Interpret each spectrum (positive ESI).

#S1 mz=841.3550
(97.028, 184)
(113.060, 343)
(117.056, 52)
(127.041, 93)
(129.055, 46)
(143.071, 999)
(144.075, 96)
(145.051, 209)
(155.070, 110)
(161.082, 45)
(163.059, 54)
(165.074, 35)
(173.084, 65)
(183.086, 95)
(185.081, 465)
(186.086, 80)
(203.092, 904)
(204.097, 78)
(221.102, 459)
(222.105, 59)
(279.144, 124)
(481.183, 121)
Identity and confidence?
Low-mass fragments fit 143.071 C7H11O3+, 113.060 C6H9O2+, 97.028 C5H5O2+. RT 53 s.

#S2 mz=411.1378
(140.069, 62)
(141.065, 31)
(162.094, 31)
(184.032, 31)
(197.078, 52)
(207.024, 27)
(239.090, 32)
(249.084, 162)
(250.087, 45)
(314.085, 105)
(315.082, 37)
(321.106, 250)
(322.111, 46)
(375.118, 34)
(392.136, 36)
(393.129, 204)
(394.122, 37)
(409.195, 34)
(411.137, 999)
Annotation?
Best ion formula, uncertain: C16H24N2NaO9+. RT 39 s.
Peaks: 140.069: C5H11NNaO2+; 141.065: C4H10N2NaO2+; 197.078: C5H13N2O6+; 207.024: C5H7N2O7+; 239.090: C10H16NaO5+; 249.084: C10H14N2NaO4+; 314.085: C11H17NNaO8+; 321.106: C13H18N2NaO6+; 393.129: C16H22N2NaO8+; 411.137: C16H24N2NaO9+ (precursor)

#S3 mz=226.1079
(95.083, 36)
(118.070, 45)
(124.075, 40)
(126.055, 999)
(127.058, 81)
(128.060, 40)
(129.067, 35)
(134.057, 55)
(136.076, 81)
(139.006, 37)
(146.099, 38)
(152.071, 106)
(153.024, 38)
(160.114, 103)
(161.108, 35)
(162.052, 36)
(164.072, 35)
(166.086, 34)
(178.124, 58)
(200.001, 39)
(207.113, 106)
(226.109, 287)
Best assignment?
Best ion formula, uncertain: C11H16NO4+. RT 55 s.
Peaks: 124.075: C7H10NO+; 126.055: C6H8NO2+; 136.076: C8H10NO+; 152.071: C8H10NO2+; 226.109: C11H16NO4+ (precursor)

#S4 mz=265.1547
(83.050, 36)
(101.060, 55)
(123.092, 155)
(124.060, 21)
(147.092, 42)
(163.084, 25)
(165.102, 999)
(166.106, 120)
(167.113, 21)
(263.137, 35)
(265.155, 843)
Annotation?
Tentative formulas, best first: C14H21N2O3+ (63% of fragment height). Top candidate: [M+H]+ of C14H20N2O3. Under C14H21N2O3+: peaks explained: 165.102 C9H13N2O+, 147.092 C9H11N2+, 123.092 C7H11N2+, 101.060 C5H9O2+. RT 63 s.

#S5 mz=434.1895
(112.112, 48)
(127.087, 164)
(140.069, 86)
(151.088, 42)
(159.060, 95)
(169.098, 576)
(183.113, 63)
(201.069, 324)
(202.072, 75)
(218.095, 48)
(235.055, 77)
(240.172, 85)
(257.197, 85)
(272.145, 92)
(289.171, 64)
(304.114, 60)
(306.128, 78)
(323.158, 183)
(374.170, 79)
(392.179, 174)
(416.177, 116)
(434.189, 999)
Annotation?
Likely formula C17H31N5O4S2 ([M+H]+, ion C17H32N5O4S2+). Class: Carboxylic acids and derivatives. RT 28 s.
Peaks: 112.112: C7H14N+; 127.087: C6H11N2O+; 140.069: C5H8N4O+•; 159.060: C6H11N2OS+; 169.098: C8H13N2O2+; 183.113: C9H15N2O2+; 218.095: C8H16N3O2S+; 240.172: C12H22N3O2+; 257.197: C12H25N4O2+; 306.128: C15H20N3O2S+; 323.158: C12H27N4O2S2+; 392.179: C15H30N5O3S2+; 434.189: C17H32N5O4S2+ (precursor)

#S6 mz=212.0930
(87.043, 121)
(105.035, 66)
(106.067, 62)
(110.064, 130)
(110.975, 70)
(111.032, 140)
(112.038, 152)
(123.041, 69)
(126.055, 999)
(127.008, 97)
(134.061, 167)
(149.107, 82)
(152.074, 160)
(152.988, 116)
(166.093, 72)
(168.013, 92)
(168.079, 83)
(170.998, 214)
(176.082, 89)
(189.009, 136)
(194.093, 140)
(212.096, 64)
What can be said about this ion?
Likely formula C10H13NO4 ([M+H]+, ion C10H14NO4+). A better scan would help confirm this. RT 29 s.
Peaks: 87.043: C4H7O2+; 111.032: C5H5NO2+•; 126.055: C6H8NO2+; 134.061: C8H8NO+

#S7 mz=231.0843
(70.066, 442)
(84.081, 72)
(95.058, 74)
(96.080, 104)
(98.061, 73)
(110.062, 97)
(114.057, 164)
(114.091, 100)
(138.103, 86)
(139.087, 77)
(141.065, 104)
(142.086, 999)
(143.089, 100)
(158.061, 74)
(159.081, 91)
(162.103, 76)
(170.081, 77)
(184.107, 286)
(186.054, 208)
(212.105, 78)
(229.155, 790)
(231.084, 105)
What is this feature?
Low-mass fragments fit 162.103 C9H12N3+, 98.061 C5H8NO+, 96.080 C6H10N+, 84.081 C5H10N+, 70.066 C4H8N+. Possible markers: 70.066 (proline immonium). RT 25 s.

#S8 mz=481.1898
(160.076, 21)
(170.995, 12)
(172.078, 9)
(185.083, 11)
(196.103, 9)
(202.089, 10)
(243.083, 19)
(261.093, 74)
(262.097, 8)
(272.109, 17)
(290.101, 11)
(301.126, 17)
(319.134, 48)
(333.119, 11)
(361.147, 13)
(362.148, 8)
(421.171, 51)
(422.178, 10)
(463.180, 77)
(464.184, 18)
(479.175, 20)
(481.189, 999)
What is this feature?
The ion is C18H34NaO13+. A better scan would help confirm this. RT 30 s.

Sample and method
Source: Homo sapiens
Acquired on: maXis
Study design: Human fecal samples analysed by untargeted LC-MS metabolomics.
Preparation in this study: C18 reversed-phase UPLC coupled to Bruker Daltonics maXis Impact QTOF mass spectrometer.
Sample metadata: method: C18 reversed-phase UPLC, Bruker maXis Impact QTOF; material: feces
Dataset: ONR - Human- QTOF
